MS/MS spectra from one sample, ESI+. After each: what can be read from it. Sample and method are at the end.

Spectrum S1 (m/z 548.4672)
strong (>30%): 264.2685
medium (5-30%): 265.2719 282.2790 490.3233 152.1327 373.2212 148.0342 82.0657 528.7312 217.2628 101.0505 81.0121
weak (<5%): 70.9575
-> Best ion formula, uncertain: C34H62NO4+. Retention 463 s.
Peaks:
m/z 82.0657 C5H8N+
m/z 264.2685 C18H34N+
m/z 282.2790 C18H36NO+

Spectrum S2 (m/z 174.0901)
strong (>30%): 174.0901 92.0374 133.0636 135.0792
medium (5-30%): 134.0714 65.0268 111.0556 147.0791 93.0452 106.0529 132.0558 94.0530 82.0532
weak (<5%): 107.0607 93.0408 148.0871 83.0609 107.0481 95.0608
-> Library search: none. No confident formula. Neutral losses: HCN to 147.0791. Retention 463 s.

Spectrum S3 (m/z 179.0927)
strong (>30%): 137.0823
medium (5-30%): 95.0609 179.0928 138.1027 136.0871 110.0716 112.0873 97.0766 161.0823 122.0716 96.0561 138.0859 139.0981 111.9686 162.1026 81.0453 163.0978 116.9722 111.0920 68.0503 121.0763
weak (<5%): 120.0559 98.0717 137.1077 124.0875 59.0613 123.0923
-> Ion C8H11N4O+, likely [M+H]+ of C8H10N4O; structure open. Retention 464 s.
Peaks:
m/z 59.0613 C2H7N2+
m/z 68.0503 C4H6N+
m/z 81.0453 C4H5N2+ (C4H6N2O lost)
m/z 95.0609 C5H7N2+ (C3H4N2O lost)
m/z 96.0561 C4H6N3+ (C4H5NO lost)
m/z 97.0766 C5H9N2+ (C3H2N2O lost)
m/z 98.0717 C4H8N3+ (C4H3NO lost)
m/z 110.0716 C5H8N3+ (C3H3NO lost)
m/z 111.0920 C6H11N2+ (C2N2O lost)
m/z 112.0873 C5H10N3+ (C3HNO lost)
m/z 120.0559 C6H6N3+ (C2H5NO lost)
m/z 121.0763 C7H9N2+ (CH2N2O lost)
m/z 122.0716 C6H8N3+ (C2H3NO lost)
m/z 123.0923 C7H11N2+ (CN2O lost)
m/z 124.0875 C6H10N3+ (C2HNO lost)
m/z 136.0871 C7H10N3+ (HNCO lost)
m/z 137.0823 C6H9N4+ (C2H2O lost)
m/z 161.0823 C8H9N4+ (H2O lost)
m/z 179.0928 C8H11N4O+ precursor

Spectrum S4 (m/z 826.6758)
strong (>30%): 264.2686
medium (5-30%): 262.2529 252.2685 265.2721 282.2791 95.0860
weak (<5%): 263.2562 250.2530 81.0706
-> Likely the lipid HexCer 42:2;O3 (C48H91NO9, [M+H]+). Retention 465 s.
Peaks:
m/z 81.0706 C6H9+
m/z 95.0860 C7H11+
m/z 250.2530 C17H32N+
m/z 252.2685 C17H34N+
m/z 262.2529 C18H32N+
m/z 264.2686 C18H34N+
m/z 282.2791 C18H36NO+

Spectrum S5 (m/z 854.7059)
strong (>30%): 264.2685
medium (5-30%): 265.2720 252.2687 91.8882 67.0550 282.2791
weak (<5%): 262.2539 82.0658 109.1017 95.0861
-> Best ion formula, uncertain: C50H96NO9+. Retention 466 s.
Peaks:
m/z 67.0550 C5H7+
m/z 82.0658 C5H8N+
m/z 95.0861 C7H11+
m/z 109.1017 C8H13+
m/z 252.2687 C17H34N+
m/z 262.2539 C18H32N+
m/z 264.2685 C18H34N+
m/z 282.2791 C18H36NO+

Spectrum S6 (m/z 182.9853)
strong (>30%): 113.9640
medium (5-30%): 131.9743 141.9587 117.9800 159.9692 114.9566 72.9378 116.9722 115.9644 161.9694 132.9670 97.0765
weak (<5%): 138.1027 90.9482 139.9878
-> Likely inorganic or metal-containing ion. Retention 471 s.

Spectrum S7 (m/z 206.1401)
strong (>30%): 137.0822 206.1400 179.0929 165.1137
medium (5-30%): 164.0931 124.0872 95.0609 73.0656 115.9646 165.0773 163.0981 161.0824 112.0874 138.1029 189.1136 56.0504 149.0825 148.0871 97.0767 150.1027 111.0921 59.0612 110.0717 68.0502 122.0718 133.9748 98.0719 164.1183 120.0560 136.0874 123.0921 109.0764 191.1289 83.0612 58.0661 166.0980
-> Best ion formula, uncertain: C10H16N5+. Retention 472 s.
Peaks:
m/z 56.0504 C3H6N+
m/z 58.0661 C3H8N+
m/z 59.0612 C2H7N2+
m/z 68.0502 C4H6N+
m/z 83.0612 C4H7N2+
m/z 95.0609 C5H7N2+
m/z 97.0767 C5H9N2+
m/z 98.0719 C4H8N3+
m/z 109.0764 C6H9N2+ (C4H7N3 lost)
m/z 110.0717 C5H8N3+ (C5H8N2 lost)
m/z 111.0921 C6H11N2+ (C4H5N3 lost)
m/z 112.0874 C5H10N3+ (C5H6N2 lost)
m/z 120.0560 C6H6N3+ (C4H10N2 lost)
m/z 122.0718 C6H8N3+ (C4H8N2 lost)
m/z 123.0921 C7H11N2+ (C3H5N3 lost)
m/z 124.0872 C6H10N3+ (C4H6N2 lost)
m/z 136.0874 C7H10N3+ (C3H6N2 lost)
m/z 137.0822 C6H9N4+ (C4H7N lost)
m/z 138.1029 C7H12N3+ (C3H4N2 lost)
m/z 148.0871 C8H10N3+ (C2H6N2 lost)
m/z 149.0825 C7H9N4+ (C3H7N lost)
m/z 150.1027 C8H12N3+ (C2H4N2 lost)
m/z 161.0824 C8H9N4+ (C2H7N lost)
m/z 163.0981 C8H11N4+ (C2H5N lost)
m/z 164.0931 C7H10N5+ (C3H6 lost)
m/z 164.1183 C9H14N3+ (CH2N2 lost)
m/z 165.1137 C8H13N4+ (C2H3N lost)
m/z 189.1136 C10H13N4+ (NH3 lost)
m/z 206.1400 C10H16N5+ precursor

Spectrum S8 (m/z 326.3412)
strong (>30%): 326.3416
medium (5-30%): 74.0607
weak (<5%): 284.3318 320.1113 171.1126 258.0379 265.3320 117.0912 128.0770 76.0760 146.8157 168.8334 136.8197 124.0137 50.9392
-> Ion formula C21H44NO+; adduct and structure open. This scan alone may not settle the call. Retention 474 s.
Peaks:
m/z 74.0607 C3H8NO+
m/z 76.0760 C3H10NO+
m/z 284.3318 C19H42N+ (C2H2O lost)
m/z 326.3416 C21H44NO+ precursor

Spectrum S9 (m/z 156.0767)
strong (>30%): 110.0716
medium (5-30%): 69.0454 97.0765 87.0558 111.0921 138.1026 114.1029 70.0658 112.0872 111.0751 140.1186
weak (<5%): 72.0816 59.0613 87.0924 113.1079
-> Tentatively histidine, NC(Cc1c[nH]cn1)C(=O)O (C6H9N3O2, [M+H]+). Retention 474 s.
Peaks:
m/z 59.0613 C2H7N2+ (C4H3NO2 lost)
m/z 69.0454 C3H5N2+ (C3H5NO2 lost)
m/z 70.0658 C4H8N+ (C2H2N2O2 lost)
m/z 72.0816 C4H10N+ (C2N2O2 lost)
m/z 87.0558 C3H7N2O+ (C3H3NO lost)
m/z 97.0765 C5H9N2+ (CHNO2 lost)
m/z 110.0716 C5H8N3+ (CH2O2 lost)
m/z 112.0872 C5H10N3+ (CO2 lost)
Candidates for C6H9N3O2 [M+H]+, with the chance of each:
histidine, NC(Cc1c[nH]cn1)C(=O)O (0.63)
none of these (0.37)

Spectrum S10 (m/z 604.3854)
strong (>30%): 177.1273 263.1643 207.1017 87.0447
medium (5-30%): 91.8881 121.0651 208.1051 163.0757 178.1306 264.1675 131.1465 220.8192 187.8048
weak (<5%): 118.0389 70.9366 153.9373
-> [M+NH4]+ of C34H50O8, probably Cc1cc(CCC(=O)OCCOCCOCCOC(=O)CCc2cc(C)c(O)c(C(C)(C)C)c2)cc(C(C)(C)C)c1O. Retention 477 s.
Peaks:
m/z 87.0447 C4H7O2+
m/z 121.0651 C8H9O+
m/z 163.0757 C10H11O2+
m/z 177.1273 C12H17O+ (*Cc1cc(C)c(O)c(C(C)(C)C)c1)
m/z 207.1017 C12H15O3+
m/z 263.1643 C16H23O3+ (*CCOC(=O)CCc1cc(C)c(O)c(C(C)(C)C)c1)
Candidates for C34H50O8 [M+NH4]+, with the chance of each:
Cc1cc(CCC(=O)OCCOCCOCCOC(=O)CCc2cc(C)c(O)c(C(C)(C)C)c2)cc(C(C)(C)C)c1O (0.84)
none of these (0.16)

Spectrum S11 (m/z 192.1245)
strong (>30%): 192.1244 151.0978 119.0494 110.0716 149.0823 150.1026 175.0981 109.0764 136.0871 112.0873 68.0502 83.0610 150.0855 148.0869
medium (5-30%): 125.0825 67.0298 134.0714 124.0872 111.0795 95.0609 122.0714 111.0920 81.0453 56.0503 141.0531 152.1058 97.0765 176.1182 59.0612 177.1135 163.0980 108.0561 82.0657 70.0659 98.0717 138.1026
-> Best ion formula, uncertain: C9H14N5+. Retention 478 s.
Peaks:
m/z 56.0503 C3H6N+
m/z 59.0612 C2H7N2+
m/z 67.0298 C3H3N2+
m/z 68.0502 C4H6N+
m/z 70.0659 C4H8N+
m/z 81.0453 C4H5N2+
m/z 82.0657 C5H8N+
m/z 83.0610 C4H7N2+
m/z 95.0609 C5H7N2+ (C4H7N3 lost)
m/z 97.0765 C5H9N2+ (C4H5N3 lost)
m/z 98.0717 C4H8N3+ (C5H6N2 lost)
m/z 108.0561 C5H6N3+ (C4H8N2 lost)
m/z 109.0764 C6H9N2+ (C3H5N3 lost)
m/z 110.0716 C5H8N3+ (C4H6N2 lost)
m/z 111.0920 C6H11N2+ (C3H3N3 lost)
m/z 112.0873 C5H10N3+ (C4H4N2 lost)
m/z 122.0714 C6H8N3+ (C3H6N2 lost)
m/z 124.0872 C6H10N3+ (C3H4N2 lost)
m/z 125.0825 C5H9N4+ (C4H5N lost)
m/z 134.0714 C7H8N3+ (C2H6N2 lost)
m/z 136.0871 C7H10N3+ (C2H4N2 lost)
m/z 138.1026 C7H12N3+ (C2H2N2 lost)
m/z 148.0869 C8H10N3+ (CH4N2 lost)
m/z 149.0823 C7H9N4+ (C2H5N lost)
m/z 150.1026 C8H12N3+ (CH2N2 lost)
m/z 151.0978 C7H11N4+ (C2H3N lost)
m/z 163.0980 C8H11N4+ (CH3N lost)
m/z 175.0981 C9H11N4+ (NH3 lost)
m/z 192.1244 C9H14N5+ precursor

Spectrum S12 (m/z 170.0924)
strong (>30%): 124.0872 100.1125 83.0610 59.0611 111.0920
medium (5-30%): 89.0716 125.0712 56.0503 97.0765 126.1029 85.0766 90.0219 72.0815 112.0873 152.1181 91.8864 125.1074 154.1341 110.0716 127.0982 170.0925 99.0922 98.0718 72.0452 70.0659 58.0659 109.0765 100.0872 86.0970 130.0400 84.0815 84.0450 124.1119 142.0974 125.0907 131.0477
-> Ion C7H12N3O2+, likely [M+H]+ of C7H11N3O2; structure open. Retention 478 s.
Peaks:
m/z 56.0503 C3H6N+
m/z 58.0659 C3H8N+
m/z 59.0611 C2H7N2+
m/z 70.0659 C4H8N+
m/z 72.0452 C3H6NO+ (C4H6N2O lost)
m/z 72.0815 C4H10N+ (C3H2N2O2 lost)
m/z 83.0610 C4H7N2+ (C3H5NO2 lost)
m/z 84.0450 C4H6NO+ (C3H6N2O lost)
m/z 84.0815 C5H10N+ (C2H2N2O2 lost)
m/z 85.0766 C4H9N2+ (C3H3NO2 lost)
m/z 86.0970 C5H12N+ (C2N2O2 lost)
m/z 89.0716 C3H9N2O+ (C4H3NO lost)
m/z 97.0765 C5H9N2+ (C2H3NO2 lost)
m/z 98.0718 C4H8N3+ (C3H4O2 lost)
m/z 99.0922 C5H11N2+ (C2HNO2 lost)
m/z 100.0872 C4H10N3+ (C3H2O2 lost)
m/z 109.0765 C6H9N2+ (CH3NO2 lost)
m/z 110.0716 C5H8N3+ (C2H4O2 lost)
m/z 111.0920 C6H11N2+ (CHNO2 lost)
m/z 112.0873 C5H10N3+ (C2H2O2 lost)
m/z 124.0872 C6H10N3+ (CH2O2 lost)
m/z 125.0712 C6H9N2O+ (CH3NO lost)
m/z 126.1029 C6H12N3+ (CO2 lost)
m/z 142.0974 C6H12N3O+ (CO lost)
m/z 170.0925 C7H12N3O2+ precursor
Candidates, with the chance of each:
1-Methyl-L-histidine, Cn1cnc(CC(N)C(=O)O)c1 as [M+H]+ (0.06)
3-methylhistidine, C[n+]1c[nH]cc1CC(N)C(=O)O as [M+H]+ (0.06)
2-(1H-imidazol-5-ylmethylamino)propanoic acid, CC(NCc1cnc[nH]1)C(=O)O as [M+H]+ (0.04)
none of these (0.84)

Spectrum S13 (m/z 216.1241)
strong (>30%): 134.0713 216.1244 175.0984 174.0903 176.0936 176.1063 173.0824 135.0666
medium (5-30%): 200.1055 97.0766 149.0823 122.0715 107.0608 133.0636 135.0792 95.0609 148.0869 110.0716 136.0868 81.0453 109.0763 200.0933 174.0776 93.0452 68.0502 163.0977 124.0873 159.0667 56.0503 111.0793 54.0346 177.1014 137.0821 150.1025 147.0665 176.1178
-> Ion formula C11H14N5+; adduct and structure open. This scan alone may not settle the call. Retention 479 s.
Peaks:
m/z 54.0346 C3H4N+
m/z 56.0503 C3H6N+
m/z 68.0502 C4H6N+
m/z 81.0453 C4H5N2+
m/z 93.0452 C5H5N2+
m/z 95.0609 C5H7N2+
m/z 97.0766 C5H9N2+
m/z 107.0608 C6H7N2+
m/z 109.0763 C6H9N2+
m/z 110.0716 C5H8N3+
m/z 122.0715 C6H8N3+ (C5H6N2 lost)
m/z 124.0873 C6H10N3+ (C5H4N2 lost)
m/z 133.0636 C7H7N3+•
m/z 134.0713 C7H8N3+ (C4H6N2 lost)
m/z 135.0666 C6H7N4+ (C5H7N lost)
m/z 135.0792 C7H9N3+•
m/z 136.0868 C7H10N3+ (C4H4N2 lost)
m/z 137.0821 C6H9N4+ (C5H5N lost)
m/z 147.0665 C7H7N4+ (C4H7N lost)
m/z 148.0869 C8H10N3+ (C3H4N2 lost)
m/z 149.0823 C7H9N4+ (C4H5N lost)
m/z 150.1025 C8H12N3+ (C3H2N2 lost)
m/z 159.0667 C8H7N4+ (C3H7N lost)
m/z 163.0977 C8H11N4+ (C3H3N lost)
m/z 173.0824 C9H9N4+ (C2H5N lost)
m/z 174.0776 C8H8N5+ (C3H6 lost)
m/z 174.0903 C9H10N4+•
m/z 175.0984 C9H11N4+ (C2H3N lost)
m/z 176.0936 C8H10N5+ (C3H4 lost)
m/z 176.1063 C9H12N4+•
m/z 176.1178 C10H14N3+ (CN2 lost)
m/z 177.1014 C8H11N5+•
m/z 200.0933 C10H10N5+ (CH4 lost)
m/z 200.1055 C11H12N4+•
m/z 216.1244 C11H14N5+ precursor

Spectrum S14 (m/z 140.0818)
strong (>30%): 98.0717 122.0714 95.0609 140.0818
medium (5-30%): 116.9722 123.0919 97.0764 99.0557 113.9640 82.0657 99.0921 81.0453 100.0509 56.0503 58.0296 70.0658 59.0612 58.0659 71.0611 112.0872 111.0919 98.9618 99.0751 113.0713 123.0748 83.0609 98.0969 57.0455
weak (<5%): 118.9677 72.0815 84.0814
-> Ion C6H10N3O+, likely [M+H]+ of C6H9N3O; structure open. Retention 480 s.
Peaks:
m/z 56.0503 C3H6N+ (C3H4N2O lost)
m/z 57.0455 C2H5N2+ (C4H5NO lost)
m/z 58.0296 C2H4NO+ (C4H6N2 lost)
m/z 58.0659 C3H8N+ (C3H2N2O lost)
m/z 59.0612 C2H7N2+ (C4H3NO lost)
m/z 70.0658 C4H8N+ (C2H2N2O lost)
m/z 71.0611 C3H7N2+ (C3H3NO lost)
m/z 72.0815 C4H10N+ (C2N2O lost)
m/z 81.0453 C4H5N2+ (C2H5NO lost)
m/z 82.0657 C5H8N+ (CH2N2O lost)
m/z 83.0609 C4H7N2+ (C2H3NO lost)
m/z 84.0814 C5H10N+ (CN2O lost)
m/z 95.0609 C5H7N2+ (CH3NO lost)
m/z 97.0764 C5H9N2+ (HNCO lost)
m/z 98.0717 C4H8N3+ (C2H2O lost)
m/z 99.0557 C4H7N2O+ (C2H3N lost)
m/z 100.0509 C3H6N3O+ (C3H4 lost)
m/z 112.0872 C5H10N3+ (CO lost)
m/z 113.0713 C5H9N2O+ (HCN lost)
m/z 122.0714 C6H8N3+ (H2O lost)
m/z 140.0818 C6H10N3O+ precursor

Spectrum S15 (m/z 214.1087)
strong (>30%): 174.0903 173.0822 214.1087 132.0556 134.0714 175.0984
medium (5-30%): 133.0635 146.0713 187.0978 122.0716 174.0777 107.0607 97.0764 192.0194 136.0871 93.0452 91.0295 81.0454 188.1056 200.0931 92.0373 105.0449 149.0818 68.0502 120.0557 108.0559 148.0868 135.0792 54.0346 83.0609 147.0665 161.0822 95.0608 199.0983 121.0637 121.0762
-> Ion formula C11H12N5+; adduct and structure open. This scan alone may not settle the call. Retention 481 s.
Peaks:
m/z 54.0346 C3H4N+
m/z 68.0502 C4H6N+
m/z 81.0454 C4H5N2+
m/z 83.0609 C4H7N2+
m/z 91.0295 C5H3N2+
m/z 93.0452 C5H5N2+
m/z 95.0608 C5H7N2+
m/z 97.0764 C5H9N2+
m/z 105.0449 C6H5N2+
m/z 107.0607 C6H7N2+
m/z 108.0559 C5H6N3+
m/z 120.0557 C6H6N3+ (C5H6N2 lost)
m/z 121.0762 C7H9N2+ (C4H3N3 lost)
m/z 122.0716 C6H8N3+ (C5H4N2 lost)
m/z 132.0556 C7H6N3+ (C4H6N2 lost)
m/z 133.0635 C7H7N3+•
m/z 134.0714 C7H8N3+ (C4H4N2 lost)
m/z 136.0871 C7H10N3+ (C4H2N2 lost)
m/z 146.0713 C8H8N3+ (C3H4N2 lost)
m/z 147.0665 C7H7N4+ (C4H5N lost)
m/z 148.0868 C8H10N3+ (C3H2N2 lost)
m/z 149.0818 C7H9N4+ (C4H3N lost)
m/z 161.0822 C8H9N4+ (C3H3N lost)
m/z 173.0822 C9H9N4+ (C2H3N lost)
m/z 174.0777 C8H8N5+ (C3H4 lost)
m/z 174.0903 C9H10N4+•
m/z 175.0984 C9H11N4+ (C2HN lost)
m/z 187.0978 C10H11N4+ (HCN lost)
m/z 200.0931 C10H10N5+ (CH2 lost)
m/z 214.1087 C11H12N5+ precursor

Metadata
MS platform: Q Exactive
Study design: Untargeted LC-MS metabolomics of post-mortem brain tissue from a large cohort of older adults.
Sample: run type: blank
Data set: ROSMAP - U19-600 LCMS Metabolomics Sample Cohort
